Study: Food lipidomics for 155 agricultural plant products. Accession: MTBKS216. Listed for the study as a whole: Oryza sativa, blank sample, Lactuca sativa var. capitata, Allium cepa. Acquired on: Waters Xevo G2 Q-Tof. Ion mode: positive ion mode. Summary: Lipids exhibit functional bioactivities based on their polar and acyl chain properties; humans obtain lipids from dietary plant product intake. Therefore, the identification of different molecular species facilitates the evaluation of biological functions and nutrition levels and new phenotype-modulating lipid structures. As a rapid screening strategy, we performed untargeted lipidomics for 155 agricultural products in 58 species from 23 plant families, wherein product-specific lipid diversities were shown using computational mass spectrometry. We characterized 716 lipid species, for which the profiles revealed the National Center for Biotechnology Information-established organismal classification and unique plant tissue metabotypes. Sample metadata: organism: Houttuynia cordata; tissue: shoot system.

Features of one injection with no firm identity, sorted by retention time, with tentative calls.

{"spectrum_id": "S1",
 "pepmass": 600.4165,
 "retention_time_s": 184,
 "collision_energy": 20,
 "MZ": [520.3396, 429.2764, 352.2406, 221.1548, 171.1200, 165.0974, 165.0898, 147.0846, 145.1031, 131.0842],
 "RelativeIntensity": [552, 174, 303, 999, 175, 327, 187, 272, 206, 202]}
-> Not annotated.

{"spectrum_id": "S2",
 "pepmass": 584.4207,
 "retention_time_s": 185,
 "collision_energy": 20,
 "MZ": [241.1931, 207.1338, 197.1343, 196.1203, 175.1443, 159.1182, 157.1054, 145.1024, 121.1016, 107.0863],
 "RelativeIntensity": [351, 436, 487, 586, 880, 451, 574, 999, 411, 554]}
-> Low-mass fragments fit 107.0863 C8H11+.

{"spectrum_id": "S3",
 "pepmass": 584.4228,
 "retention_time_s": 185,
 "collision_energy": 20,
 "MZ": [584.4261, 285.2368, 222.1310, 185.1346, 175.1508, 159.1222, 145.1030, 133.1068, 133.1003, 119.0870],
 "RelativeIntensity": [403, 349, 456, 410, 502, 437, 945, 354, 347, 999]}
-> Unknown.

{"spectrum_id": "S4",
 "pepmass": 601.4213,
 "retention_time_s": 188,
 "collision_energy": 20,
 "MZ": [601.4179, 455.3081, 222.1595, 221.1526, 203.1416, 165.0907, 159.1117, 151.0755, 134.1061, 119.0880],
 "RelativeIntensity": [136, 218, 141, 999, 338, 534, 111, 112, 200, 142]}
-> Composition C40H57O4+; not identified further. Likely class: Prenol lipids. This scan alone may not settle the call.

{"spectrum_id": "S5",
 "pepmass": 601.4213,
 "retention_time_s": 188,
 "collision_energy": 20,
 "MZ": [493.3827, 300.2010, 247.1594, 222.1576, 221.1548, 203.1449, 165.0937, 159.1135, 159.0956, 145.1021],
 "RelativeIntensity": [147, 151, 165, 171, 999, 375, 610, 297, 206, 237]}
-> Composition C40H57O4+; not identified further. This scan alone may not settle the call.

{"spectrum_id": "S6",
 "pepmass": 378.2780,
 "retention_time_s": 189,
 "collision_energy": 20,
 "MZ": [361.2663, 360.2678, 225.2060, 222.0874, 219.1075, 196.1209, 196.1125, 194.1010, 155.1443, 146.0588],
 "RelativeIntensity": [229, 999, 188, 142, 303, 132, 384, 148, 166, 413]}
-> Losses from the precursor: H2O to 360.2678. Candidate ion formulas, none certain: C21H36N3O3+, score 0.10.

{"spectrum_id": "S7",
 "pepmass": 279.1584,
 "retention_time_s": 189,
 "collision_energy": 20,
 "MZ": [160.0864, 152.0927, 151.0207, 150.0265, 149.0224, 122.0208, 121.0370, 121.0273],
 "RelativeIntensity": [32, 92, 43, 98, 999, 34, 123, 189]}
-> C16H23O4+; most likely C16H22O4 as [M+H]+. No structure assigned. Likely class: Benzene and substituted derivatives. This scan alone may not settle the call.
Ranked candidates for C16H22O4 [M+H]+: Dibutyl phthalate, CCCCOC(=O)c1ccccc1C(=O)OCCCC: 30% | Diisobutyl phthalate, CC(C)COC(=O)c1ccccc1C(=O)OCC(C)C: 7% | not listed: 63%

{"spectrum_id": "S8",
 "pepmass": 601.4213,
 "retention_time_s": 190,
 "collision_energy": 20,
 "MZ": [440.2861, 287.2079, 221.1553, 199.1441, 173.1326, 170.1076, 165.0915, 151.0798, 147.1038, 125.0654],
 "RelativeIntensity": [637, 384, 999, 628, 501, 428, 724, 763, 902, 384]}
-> Composition C40H57O4+; not identified further. This scan alone may not settle the call.

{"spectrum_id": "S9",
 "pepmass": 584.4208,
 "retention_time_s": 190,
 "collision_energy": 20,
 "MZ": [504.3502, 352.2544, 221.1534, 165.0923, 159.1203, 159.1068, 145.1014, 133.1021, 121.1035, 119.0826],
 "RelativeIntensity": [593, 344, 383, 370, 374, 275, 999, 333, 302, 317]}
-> No annotation.

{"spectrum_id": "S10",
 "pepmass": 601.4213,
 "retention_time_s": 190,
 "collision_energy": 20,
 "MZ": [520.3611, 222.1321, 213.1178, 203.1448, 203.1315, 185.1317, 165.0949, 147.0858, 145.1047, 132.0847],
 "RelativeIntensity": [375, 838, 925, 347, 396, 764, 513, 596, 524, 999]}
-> Composition C40H57O4+; not identified further. This scan alone may not settle the call. Some main peaks are unassigned, so the spectrum may be mixed.

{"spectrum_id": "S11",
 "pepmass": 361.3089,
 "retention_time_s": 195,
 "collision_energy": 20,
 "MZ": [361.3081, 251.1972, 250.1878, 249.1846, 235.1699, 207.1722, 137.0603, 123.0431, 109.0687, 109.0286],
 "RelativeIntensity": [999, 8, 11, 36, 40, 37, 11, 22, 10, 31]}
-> Candidate ion formulas, none certain: C24H41O2+, score 0.78. Assuming C24H41O2+: fragment formulas: 249.1846 C16H25O2+, 235.1699 C15H23O2+, 207.1722 C14H23O+.

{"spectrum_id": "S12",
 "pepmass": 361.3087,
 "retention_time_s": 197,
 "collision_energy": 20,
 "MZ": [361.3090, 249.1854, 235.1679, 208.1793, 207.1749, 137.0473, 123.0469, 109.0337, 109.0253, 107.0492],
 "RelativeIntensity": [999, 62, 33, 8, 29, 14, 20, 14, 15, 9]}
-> Candidate ion formulas, none certain: C24H41O2+, score 0.59.

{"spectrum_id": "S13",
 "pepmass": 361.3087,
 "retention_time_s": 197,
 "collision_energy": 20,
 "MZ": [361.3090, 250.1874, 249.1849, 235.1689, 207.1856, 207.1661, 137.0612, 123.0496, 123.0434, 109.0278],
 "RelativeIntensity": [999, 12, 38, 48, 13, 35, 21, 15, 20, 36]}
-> Candidate ion formulas, none certain: C24H41O2+, score 0.65.

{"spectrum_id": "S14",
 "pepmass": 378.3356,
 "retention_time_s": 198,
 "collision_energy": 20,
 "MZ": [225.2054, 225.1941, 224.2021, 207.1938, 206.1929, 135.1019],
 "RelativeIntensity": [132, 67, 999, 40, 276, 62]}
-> Candidate ion formulas, none certain: C24H44NO2+, score 0.36.

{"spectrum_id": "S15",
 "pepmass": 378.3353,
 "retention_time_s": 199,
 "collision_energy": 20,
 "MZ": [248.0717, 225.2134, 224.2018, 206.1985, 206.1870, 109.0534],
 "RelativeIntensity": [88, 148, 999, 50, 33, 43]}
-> Candidate ion formulas, none certain: C24H44NO2+, score 0.66. If right, neutral C24H43NO2, [M+H]+.

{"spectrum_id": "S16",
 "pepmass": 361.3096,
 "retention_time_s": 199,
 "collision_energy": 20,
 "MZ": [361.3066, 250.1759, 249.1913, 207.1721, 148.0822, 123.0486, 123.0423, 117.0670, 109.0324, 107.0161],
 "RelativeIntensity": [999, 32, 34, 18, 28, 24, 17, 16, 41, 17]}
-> Not annotated.

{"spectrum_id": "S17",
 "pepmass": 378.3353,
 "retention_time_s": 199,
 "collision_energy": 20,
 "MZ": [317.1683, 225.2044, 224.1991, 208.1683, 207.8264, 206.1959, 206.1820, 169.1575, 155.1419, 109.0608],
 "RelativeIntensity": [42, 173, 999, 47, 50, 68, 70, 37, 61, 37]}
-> Candidate ion formulas, none certain: C24H44NO2+, score 0.69. If right, neutral C24H43NO2, [M+H]+.

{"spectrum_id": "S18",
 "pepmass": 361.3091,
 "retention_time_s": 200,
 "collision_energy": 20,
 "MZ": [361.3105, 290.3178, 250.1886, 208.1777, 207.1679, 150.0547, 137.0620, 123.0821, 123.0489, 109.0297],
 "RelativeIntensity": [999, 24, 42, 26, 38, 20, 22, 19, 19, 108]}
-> Low-mass fragments fit 123.0821 C8H11O+.

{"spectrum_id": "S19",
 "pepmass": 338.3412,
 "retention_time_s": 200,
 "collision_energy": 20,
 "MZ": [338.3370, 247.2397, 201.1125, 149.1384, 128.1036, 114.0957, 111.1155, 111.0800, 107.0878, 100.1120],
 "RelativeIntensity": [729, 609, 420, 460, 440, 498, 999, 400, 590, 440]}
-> Low-mass fragments fit 111.1155 C8H15+, 100.1120 C6H14N+.

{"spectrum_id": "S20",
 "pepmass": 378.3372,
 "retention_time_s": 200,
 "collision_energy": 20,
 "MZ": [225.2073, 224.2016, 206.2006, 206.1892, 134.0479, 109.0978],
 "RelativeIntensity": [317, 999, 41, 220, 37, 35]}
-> Candidate ion formulas, none certain: C24H44NO2+, score 0.66. If right, neutral C24H43NO2, [M+H]+.

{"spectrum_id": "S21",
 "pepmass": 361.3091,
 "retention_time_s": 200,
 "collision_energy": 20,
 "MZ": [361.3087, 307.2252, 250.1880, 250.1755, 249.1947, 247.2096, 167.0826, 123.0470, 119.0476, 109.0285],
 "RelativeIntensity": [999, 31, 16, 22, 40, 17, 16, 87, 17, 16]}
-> Ion formula probably C22H42NaO2+. Another ion of the same compound would help confirm this.

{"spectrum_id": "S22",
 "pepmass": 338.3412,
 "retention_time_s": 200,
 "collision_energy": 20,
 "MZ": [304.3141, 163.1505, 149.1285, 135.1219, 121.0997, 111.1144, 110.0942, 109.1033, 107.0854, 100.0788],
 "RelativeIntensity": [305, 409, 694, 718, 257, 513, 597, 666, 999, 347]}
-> Composition C22H44NO+; not identified further. This scan alone may not settle the call. Some main peaks are unassigned, so the spectrum may be mixed.

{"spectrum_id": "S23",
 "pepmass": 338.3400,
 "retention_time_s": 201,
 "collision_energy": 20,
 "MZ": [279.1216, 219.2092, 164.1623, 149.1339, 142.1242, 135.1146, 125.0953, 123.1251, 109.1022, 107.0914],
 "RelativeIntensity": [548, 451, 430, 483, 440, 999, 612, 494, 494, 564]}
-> Ion formula probably C22H44NO+. This scan alone may not settle the call. Some main peaks are unassigned, so the spectrum may be mixed.

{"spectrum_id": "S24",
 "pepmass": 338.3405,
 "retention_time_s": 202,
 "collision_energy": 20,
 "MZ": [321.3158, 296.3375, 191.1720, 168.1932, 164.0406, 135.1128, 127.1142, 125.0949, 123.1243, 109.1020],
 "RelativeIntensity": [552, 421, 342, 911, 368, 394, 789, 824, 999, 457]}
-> Losses from the precursor: NH3 to 321.3158. Ion formula probably C22H44NO+. This scan alone may not settle the call. Some main peaks are unassigned, so the spectrum may be mixed.

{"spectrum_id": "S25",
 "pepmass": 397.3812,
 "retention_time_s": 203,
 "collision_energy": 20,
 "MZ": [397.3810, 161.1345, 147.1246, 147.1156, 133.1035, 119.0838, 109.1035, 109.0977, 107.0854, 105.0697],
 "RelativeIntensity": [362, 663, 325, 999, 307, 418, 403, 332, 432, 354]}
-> Ion formula probably C29H49+. May be an in-source fragment.

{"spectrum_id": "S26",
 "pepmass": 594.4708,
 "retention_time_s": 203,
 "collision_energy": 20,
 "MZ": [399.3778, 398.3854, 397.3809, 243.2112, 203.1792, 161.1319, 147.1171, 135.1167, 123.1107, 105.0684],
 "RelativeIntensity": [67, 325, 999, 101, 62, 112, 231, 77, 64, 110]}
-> [M+NH4]+ of C35H60O6; a weak lead is Daucosterol, CCC(CCC(C)C1CCC2C3CC=C4CC(OC5OC(CO)C(O)C(O)C5O)CCC4(C)C3CCC12C)C(C)C or something close to it. Likely class: Steroids and steroid derivatives.
Ranked candidates for C35H60O6 [M+NH4]+: Daucosterol, CCC(CCC(C)C1CCC2C3CC=C4CC(OC5OC(CO)C(O)C(O)C5O)CCC4(C)C3CCC12C)C(C)C: 54% | not listed: 46%

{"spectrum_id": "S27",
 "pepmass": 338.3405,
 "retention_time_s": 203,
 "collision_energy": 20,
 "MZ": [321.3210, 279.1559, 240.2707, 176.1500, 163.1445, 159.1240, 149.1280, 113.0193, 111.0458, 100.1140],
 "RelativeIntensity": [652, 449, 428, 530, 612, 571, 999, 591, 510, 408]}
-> Composition C22H44NO+; not identified further. This scan alone may not settle the call. Some main peaks are unassigned, so the spectrum may be mixed.

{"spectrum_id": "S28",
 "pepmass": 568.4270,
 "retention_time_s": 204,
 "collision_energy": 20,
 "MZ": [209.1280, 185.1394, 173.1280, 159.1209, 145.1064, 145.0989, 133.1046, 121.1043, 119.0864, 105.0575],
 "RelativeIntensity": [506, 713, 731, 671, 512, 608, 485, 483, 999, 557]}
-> Ion formula probably C40H55O2+. What was isolated is the M+1 isotope of that ion.

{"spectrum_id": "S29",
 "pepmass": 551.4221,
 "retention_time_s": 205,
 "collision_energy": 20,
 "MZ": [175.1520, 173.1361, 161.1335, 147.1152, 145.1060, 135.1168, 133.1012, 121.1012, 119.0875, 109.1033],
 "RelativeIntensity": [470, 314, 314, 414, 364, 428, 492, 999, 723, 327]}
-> Ion formula probably C40H55O+. Some main peaks are unassigned, so the spectrum may be mixed.

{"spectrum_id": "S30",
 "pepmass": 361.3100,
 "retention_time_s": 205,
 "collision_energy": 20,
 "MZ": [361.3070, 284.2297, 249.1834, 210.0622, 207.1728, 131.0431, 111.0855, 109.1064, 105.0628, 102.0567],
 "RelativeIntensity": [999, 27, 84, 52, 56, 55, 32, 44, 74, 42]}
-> Ion formula probably C22H42NaO2+. Another ion of the same compound would help confirm this.

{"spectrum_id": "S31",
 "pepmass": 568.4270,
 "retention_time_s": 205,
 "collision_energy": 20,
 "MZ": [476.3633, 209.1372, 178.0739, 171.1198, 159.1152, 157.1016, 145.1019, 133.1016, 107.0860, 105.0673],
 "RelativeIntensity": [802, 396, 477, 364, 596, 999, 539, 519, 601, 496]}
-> Ion formula probably C40H55O2+. What was isolated is the M+1 isotope of that ion.

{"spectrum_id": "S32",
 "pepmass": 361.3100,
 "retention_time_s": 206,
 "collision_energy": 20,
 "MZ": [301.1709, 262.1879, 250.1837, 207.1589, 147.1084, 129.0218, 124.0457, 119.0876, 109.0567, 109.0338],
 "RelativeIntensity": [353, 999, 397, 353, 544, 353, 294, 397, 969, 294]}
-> Ion formula probably C22H42NaO2+. Another ion of the same compound would help confirm this.

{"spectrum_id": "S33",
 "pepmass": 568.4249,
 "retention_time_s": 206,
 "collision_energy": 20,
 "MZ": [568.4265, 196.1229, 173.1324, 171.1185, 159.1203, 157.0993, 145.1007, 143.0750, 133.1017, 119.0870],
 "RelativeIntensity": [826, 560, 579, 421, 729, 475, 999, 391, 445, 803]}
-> Ion formula probably C40H55O2+. What was isolated is the M+1 isotope of that ion.

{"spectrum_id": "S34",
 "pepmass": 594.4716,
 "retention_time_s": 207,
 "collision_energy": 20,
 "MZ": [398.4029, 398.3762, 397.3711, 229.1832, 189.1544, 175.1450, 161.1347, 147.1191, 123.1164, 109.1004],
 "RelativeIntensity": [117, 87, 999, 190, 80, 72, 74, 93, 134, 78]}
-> Composition C35H64NO6+; not identified further. Likely class: Steroids and steroid derivatives. This scan alone may not settle the call.
